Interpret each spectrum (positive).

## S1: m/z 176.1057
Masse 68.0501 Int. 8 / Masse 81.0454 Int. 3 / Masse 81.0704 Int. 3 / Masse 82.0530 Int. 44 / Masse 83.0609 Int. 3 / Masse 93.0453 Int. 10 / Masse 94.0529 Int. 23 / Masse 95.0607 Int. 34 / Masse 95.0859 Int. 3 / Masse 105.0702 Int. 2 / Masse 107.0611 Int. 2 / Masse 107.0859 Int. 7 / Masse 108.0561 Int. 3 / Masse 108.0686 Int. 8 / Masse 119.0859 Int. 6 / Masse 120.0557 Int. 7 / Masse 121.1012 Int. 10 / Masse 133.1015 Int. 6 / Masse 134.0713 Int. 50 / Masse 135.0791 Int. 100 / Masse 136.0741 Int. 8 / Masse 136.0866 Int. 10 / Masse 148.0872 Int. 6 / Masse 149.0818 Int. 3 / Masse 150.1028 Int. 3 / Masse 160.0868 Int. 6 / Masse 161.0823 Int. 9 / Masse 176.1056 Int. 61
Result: By mass alone: 161.0823 C8H9N4+, 160.0868 C9H10N3+, 148.0872 C8H10N3+, 136.0866 C7H10N3+, 134.0713 C7H8N3+, 120.0557 C6H6N3+, 119.0859 C9H11+, 107.0859 C8H11+, 68.0501 C4H6N+. Retention 588 s.

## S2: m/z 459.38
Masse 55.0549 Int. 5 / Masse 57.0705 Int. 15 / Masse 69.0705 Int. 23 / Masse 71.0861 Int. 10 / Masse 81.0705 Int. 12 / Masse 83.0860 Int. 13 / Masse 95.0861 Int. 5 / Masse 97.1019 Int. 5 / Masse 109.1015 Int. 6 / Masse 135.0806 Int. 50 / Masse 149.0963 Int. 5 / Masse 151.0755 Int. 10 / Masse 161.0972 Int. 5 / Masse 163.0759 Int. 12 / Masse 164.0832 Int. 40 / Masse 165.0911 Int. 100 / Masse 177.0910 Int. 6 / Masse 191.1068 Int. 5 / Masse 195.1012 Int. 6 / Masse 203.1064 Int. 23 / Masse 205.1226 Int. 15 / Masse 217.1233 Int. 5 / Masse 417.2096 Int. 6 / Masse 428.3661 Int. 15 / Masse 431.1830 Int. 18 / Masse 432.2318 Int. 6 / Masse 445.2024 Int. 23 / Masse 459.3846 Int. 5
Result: By mass alone: 149.0963 C10H13O+, 135.0806 C9H11O+, 109.1015 C8H13+, 95.0861 C7H11+, 83.0860 C6H11+, 81.0705 C6H9+, 71.0861 C5H11+, 69.0705 C5H9+, 57.0705 C4H9+. Retention 589 s.

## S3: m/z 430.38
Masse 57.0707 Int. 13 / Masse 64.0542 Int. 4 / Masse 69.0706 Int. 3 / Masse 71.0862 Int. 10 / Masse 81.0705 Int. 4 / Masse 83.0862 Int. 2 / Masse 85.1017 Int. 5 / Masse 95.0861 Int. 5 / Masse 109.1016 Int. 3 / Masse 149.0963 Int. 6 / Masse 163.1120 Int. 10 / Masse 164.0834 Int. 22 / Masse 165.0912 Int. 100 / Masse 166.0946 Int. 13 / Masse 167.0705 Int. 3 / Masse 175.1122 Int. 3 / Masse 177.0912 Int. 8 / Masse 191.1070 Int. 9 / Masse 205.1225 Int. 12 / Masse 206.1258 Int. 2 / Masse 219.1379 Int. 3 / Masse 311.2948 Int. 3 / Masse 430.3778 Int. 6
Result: By mass alone: 163.1120 C11H15O+, 149.0963 C10H13O+, 95.0861 C7H11+, 85.1017 C6H13+, 71.0862 C5H11+, 57.0707 C4H9+. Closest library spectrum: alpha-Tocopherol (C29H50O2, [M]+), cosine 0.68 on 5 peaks; too weak to name it. Retention 589 s.

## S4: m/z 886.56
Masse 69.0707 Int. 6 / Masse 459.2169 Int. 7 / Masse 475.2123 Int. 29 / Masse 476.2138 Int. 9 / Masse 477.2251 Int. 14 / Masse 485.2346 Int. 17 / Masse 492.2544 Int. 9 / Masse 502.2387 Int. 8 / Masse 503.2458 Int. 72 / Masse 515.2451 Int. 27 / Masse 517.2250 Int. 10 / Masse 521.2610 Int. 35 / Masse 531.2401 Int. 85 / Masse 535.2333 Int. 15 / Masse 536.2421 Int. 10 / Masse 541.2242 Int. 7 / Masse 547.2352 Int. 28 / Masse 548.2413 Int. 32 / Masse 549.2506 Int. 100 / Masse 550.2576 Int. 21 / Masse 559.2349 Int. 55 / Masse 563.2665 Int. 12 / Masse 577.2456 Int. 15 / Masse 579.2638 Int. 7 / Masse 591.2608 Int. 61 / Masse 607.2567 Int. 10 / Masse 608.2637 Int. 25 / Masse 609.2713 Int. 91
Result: Best ion formula, uncertain: C55H73N4O6+. Class: Tetrapyrroles and derivatives. What was isolated is the M+1 isotope of that ion. Retention 589 s.

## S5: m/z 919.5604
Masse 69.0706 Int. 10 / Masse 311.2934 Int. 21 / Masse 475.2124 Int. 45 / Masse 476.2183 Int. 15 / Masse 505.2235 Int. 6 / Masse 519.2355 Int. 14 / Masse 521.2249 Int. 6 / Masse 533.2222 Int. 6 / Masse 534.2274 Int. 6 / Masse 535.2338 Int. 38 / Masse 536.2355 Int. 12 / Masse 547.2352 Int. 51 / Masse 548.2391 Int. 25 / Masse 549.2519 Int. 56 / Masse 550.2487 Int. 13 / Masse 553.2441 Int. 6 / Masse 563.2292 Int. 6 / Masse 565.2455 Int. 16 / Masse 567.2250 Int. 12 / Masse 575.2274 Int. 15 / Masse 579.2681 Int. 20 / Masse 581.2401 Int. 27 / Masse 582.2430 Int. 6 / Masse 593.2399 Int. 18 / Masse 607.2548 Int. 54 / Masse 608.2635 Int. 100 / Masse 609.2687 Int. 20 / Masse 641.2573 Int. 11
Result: By mass alone: 69.0706 C5H9+. Retention 590 s.

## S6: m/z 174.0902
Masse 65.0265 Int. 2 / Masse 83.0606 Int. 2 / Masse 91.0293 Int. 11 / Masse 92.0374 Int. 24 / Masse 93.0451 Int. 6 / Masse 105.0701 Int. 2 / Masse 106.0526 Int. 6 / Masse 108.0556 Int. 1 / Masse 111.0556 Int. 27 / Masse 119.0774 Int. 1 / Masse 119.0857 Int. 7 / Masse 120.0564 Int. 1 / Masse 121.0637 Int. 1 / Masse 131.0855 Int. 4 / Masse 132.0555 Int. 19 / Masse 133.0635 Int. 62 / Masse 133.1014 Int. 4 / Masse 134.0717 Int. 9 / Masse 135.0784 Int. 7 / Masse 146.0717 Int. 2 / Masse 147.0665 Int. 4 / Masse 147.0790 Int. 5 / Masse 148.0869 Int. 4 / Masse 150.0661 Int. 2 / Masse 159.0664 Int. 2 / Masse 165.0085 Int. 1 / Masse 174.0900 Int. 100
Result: By mass alone: 132.0555 C7H6N3+, 131.0855 C10H11+, 119.0857 C9H11+. Retention 590 s.

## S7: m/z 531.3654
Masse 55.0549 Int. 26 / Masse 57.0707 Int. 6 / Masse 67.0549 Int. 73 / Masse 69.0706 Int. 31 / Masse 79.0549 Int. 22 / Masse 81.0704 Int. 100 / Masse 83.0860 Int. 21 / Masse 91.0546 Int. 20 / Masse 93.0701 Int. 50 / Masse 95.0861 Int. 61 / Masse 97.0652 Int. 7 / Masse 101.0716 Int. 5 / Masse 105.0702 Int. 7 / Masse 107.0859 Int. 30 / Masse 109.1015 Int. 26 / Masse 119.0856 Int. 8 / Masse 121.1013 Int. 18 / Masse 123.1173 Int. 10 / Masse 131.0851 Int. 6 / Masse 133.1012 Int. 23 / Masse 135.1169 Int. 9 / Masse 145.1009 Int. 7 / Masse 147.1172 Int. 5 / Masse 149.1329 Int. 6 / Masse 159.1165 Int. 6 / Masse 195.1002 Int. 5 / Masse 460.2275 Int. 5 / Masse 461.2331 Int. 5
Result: By mass alone: 159.1165 C12H15+, 149.1329 C11H17+, 145.1009 C11H13+, 131.0851 C10H11+, 119.0856 C9H11+, 109.1015 C8H13+, 107.0859 C8H11+, 105.0702 C8H9+, 97.0652 C6H9O+, 95.0861 C7H11+, 93.0701 C7H9+, 91.0546 C7H7+, 83.0860 C6H11+, 81.0704 C6H9+, 79.0549 C6H7+, 69.0706 C5H9+, 67.0549 C5H7+, 55.0549 C4H7+. Possible markers: 91.0546 (benzyl or tropylium). Retention 593 s.

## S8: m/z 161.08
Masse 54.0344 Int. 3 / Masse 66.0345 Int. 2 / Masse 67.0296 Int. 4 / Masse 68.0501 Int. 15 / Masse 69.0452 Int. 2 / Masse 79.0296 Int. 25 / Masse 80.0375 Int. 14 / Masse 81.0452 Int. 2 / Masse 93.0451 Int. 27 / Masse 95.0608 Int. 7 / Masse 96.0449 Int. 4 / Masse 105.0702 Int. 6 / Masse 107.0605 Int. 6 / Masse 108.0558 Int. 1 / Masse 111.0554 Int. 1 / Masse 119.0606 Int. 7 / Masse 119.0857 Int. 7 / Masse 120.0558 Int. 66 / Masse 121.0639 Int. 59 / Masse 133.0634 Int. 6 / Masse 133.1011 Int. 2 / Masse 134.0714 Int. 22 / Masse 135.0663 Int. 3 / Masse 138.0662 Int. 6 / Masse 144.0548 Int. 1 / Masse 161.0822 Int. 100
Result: By mass alone: 107.0605 C6H7N2+, 96.0449 C5H6NO+, 95.0608 C5H7N2+, 93.0451 C5H5N2+, 79.0296 C4H3N2+, 68.0501 C4H6N+, 67.0296 C3H3N2+. Retention 594 s.

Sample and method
Organism or sample type: Euphorbiaceae
MS platform: Q-Exactive Plus
Preparation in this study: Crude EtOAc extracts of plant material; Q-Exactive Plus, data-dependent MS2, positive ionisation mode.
Setting: New Caledonia
Material: plant crude extract
Method: Q-Exactive Plus, ddMS2, positive mode
Extract: ethyl acetate
Data set: New Caledonian Euphorbiaceae part1
